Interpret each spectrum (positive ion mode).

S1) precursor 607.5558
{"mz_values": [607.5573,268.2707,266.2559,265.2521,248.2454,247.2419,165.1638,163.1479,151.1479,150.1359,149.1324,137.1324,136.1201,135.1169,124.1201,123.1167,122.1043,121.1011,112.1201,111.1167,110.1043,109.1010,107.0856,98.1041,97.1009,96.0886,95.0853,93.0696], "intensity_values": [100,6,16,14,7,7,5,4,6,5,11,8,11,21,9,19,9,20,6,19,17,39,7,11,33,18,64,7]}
Ion formula probably C39H73O4+. The selected precursor is its M+2 isotope peak. Eluted at 3153 s.

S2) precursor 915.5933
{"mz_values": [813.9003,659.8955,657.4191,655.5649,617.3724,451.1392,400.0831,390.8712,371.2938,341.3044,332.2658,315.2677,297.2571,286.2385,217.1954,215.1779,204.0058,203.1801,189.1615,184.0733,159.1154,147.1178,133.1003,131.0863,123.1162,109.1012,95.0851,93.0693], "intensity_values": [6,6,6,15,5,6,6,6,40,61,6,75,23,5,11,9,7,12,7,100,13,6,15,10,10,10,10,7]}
By mass alone: 123.1162 C9H15+, 109.1012 C8H13+, 95.0851 C7H11+. No confident formula. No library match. Eluted at 3154 s.

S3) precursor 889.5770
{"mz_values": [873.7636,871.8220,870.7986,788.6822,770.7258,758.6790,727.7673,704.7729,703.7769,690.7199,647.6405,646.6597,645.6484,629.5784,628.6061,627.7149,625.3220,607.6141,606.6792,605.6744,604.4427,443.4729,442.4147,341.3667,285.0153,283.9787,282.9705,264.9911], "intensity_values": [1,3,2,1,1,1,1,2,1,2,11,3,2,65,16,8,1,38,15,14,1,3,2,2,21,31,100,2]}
Ion formula probably C47H86O13P+. This ion alone may not settle the call. Eluted at 3157 s.

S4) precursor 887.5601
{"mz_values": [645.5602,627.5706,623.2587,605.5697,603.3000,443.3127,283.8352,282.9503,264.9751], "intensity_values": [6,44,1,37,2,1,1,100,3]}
Ion formula probably C45H85NaO13P+. A better scan would help confirm this. Eluted at 3159 s.

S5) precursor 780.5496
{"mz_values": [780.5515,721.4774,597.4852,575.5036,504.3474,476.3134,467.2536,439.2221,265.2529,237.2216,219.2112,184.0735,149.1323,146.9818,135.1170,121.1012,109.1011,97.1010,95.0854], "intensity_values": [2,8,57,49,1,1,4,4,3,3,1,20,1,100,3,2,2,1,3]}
Assigned ions: 575.5036 C37H67O4+, 146.9818 C2H5NaO4P+. Ion C42H80NNaO8P+, likely [M+Na]+ of C42H80NO8P; structure open. Likely class: Glycerophospholipids. Eluted at 3174 s.

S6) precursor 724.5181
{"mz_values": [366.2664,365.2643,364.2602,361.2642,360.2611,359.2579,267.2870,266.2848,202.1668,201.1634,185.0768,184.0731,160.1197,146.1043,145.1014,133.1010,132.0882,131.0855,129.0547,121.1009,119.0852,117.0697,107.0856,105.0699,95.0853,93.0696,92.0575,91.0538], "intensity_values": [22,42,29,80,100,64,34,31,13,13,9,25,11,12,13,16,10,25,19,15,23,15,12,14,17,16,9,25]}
Ion formula probably C41H73NO7P+. The selected precursor is its M+2 isotope peak. Eluted at 3191 s.

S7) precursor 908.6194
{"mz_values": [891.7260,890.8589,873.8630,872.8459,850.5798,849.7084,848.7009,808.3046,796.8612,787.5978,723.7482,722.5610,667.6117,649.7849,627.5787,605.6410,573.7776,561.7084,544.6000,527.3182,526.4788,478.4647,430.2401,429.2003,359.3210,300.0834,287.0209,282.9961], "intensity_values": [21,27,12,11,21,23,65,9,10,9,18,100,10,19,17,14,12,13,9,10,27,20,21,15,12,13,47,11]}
Ion formula probably C47H91NO13P+. This ion alone may not settle the call. Eluted at 3194 s.

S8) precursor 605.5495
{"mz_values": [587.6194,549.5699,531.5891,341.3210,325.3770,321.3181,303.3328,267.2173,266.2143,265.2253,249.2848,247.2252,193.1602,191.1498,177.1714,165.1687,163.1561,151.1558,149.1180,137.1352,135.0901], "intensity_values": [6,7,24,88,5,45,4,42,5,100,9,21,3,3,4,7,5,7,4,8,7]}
The ion is C39H73O4+. A better scan would help confirm this. Eluted at 3205 s.

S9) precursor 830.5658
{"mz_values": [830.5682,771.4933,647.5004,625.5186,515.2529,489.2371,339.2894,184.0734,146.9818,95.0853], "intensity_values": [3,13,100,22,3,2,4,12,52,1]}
Losses from the precursor: C3H9N to 771.4933. Fragment formulas: 771.4933 C43H73NaO8P+, 625.5186 C41H69O4+, 146.9818 C2H5NaO4P+. Ion C46H82NNaO8P+, likely [M+Na]+ of C46H82NO8P; structure open. Likely class: Glycerophospholipids. Eluted at 3207 s.

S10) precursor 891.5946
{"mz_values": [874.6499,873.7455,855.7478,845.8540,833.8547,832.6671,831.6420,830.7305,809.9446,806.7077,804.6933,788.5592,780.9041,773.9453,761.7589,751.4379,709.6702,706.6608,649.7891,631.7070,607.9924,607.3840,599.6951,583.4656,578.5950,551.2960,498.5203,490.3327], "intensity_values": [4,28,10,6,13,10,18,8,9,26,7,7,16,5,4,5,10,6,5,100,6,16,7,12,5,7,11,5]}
Ion formula probably C47H88O13P+. A better scan would help confirm this. Much of the strong signal is not assigned to this ion. Eluted at 3209 s.

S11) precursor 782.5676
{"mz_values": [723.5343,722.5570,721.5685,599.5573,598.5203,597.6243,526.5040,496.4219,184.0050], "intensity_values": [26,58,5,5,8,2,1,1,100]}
Ion formula probably C44H81NO8P+. A better scan would help confirm this. Much of the strong signal is not assigned to this ion. Eluted at 3212 s.

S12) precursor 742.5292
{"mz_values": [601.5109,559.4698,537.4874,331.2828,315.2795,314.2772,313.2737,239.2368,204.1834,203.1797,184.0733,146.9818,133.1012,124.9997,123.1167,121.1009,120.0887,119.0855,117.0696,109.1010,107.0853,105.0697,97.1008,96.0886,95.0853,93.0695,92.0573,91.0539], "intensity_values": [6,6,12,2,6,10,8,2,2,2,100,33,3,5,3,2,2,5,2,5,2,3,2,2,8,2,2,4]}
By mass alone: 119.0855 C9H11+, 95.0853 C7H11+. No confident formula. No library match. Eluted at 3213 s.

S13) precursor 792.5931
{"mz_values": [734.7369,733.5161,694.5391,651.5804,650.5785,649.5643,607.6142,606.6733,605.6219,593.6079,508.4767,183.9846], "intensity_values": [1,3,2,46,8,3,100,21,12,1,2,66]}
Ion formula probably C46H83NO7P+. A better scan would help confirm this. Eluted at 3219 s.

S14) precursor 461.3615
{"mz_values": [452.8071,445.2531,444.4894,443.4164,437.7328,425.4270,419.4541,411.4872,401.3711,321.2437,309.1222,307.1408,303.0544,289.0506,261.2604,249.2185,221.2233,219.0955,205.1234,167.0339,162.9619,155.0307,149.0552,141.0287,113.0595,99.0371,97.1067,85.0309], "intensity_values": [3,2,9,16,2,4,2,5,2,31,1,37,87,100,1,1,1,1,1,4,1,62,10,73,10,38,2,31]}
The ion is C29H49O4+. A better scan would help confirm this. Much of the strong signal is not assigned to this ion. Eluted at 3230 s.

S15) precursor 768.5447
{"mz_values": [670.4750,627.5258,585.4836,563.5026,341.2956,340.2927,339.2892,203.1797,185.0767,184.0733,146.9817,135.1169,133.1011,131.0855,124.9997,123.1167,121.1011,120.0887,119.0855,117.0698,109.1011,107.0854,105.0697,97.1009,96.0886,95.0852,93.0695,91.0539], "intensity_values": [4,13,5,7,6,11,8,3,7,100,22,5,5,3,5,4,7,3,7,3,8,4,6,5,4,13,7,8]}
Losses from the precursor: C2H8NO4P to 627.5258. By mass alone: 109.1011 C8H13+, 95.0852 C7H11+, 91.0539 C7H7+. No confident formula. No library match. Eluted at 3233 s.

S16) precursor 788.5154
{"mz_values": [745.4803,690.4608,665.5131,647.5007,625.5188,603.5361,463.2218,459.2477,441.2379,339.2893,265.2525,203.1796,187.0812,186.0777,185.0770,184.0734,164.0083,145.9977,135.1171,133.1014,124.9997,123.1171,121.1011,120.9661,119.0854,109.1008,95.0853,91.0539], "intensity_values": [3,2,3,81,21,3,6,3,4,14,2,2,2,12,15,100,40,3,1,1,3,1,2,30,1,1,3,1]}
Fragments: 625.5188 C41H69O4+, 463.2218 C23H37NaO6P+, 339.2893 C21H39O3+, 164.0083 C2H8NNaO4P+. Ion formula probably C43H76NNaO8P+. Likely class: Glycerophospholipids. Eluted at 3240 s.

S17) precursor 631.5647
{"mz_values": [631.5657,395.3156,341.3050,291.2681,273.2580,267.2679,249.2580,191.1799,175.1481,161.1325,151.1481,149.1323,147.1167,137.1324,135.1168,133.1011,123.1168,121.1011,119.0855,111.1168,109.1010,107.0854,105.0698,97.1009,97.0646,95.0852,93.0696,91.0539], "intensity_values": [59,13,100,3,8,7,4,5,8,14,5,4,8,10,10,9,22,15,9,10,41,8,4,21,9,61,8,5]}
Peaks explained: 341.3050 C21H41O3+, 95.0852 C7H11+. Ion C41H75O4+, likely [M+H-H2O]+ of C41H76O5; structure open. Likely class: Glycerolipids. Eluted at 3244 s.

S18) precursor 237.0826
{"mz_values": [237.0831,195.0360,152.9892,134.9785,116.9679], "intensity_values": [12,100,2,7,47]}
Reads as calcium adduct ion (CaC8H21O3S+). Eluted at 3255 s.

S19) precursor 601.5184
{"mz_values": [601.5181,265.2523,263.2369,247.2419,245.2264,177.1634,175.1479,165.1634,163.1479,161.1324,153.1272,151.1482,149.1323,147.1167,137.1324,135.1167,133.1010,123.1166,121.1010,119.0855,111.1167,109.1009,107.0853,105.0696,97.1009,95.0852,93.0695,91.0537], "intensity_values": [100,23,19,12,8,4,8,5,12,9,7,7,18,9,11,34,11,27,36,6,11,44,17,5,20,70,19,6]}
Assigned ions: 109.1009 C8H13+, 95.0852 C7H11+. Ion C39H69O4+, likely [M+H-H2O]+ of C39H70O5; structure open. Eluted at 3259 s.

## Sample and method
Species: Homo sapiens
Mass spectrometer: LTQ Orbitrap Velos
Preparation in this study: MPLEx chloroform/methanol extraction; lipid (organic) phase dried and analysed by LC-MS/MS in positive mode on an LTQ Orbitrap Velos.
Material: Calu-3 2B4 cells
Time: 0 hours
Method: lipidomics, positive mode
Treatment: MERS-CoV delta35 mutant infection
Project: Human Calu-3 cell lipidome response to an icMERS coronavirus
